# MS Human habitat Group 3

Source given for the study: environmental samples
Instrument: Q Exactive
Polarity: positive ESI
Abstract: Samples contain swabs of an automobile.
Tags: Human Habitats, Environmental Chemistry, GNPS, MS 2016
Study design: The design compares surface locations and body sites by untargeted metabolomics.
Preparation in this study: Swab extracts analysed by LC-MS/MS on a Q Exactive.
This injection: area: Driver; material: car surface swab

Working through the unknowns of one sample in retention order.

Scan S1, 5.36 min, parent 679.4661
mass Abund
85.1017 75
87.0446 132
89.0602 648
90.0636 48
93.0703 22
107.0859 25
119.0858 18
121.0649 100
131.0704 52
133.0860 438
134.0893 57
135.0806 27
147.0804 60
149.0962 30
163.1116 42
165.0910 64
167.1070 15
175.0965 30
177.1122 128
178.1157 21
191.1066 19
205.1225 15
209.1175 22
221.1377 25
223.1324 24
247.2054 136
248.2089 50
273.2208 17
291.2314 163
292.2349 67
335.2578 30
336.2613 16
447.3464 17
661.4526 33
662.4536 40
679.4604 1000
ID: Fragments with one fitting formula: 131.0704 C6H11O3+, 121.0649 C8H9O+, 89.0602 C4H9O2+, 87.0446 C4H7O2+, 85.1017 C6H13+. Formula candidates: C34H68N2O9P+, score 0.18.

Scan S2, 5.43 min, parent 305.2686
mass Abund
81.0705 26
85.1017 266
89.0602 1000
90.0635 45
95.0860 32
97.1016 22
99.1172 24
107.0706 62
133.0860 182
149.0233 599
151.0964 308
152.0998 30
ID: [M+H]+ of C17H36O4; a weak lead is 2-[2-(2-undecoxyethoxy)ethoxy]ethanol, CCCCCCCCCCCOCCOCCOCCO or something close to it. Confidence 0.50.
Ranked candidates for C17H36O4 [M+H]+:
- 0.36 2-[2-(2-undecoxyethoxy)ethoxy]ethanol, CCCCCCCCCCCOCCOCCOCCO
- 0.64 something else
Annotated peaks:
- 85.1017 C6H13+
- 107.0706 C4H11O3+ loss of C13H26O
- 151.0964 C6H15O4+ loss of C11H22

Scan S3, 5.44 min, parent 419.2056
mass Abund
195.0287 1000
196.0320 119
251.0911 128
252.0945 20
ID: Ion formula probably C23H31O7+. Confidence 0.70.
Ranked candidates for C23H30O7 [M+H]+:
- 0.08 MX-1, CC1CCC2C(C)(C)C(O)C(O)CC2(C)C12Cc1c(O)cc(C=O)c(C(=O)O)c1O2
- 0.06 CC1CCC2C(C)(C)C(O)C(O)CC2(C)C12Cc1c(O)cc(C(=O)O)c(C=O)c1O2
- 0.86 something else
Annotated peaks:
- 195.0287 C9H7O5+
- 251.0911 C13H15O5+ loss of C10H16O2
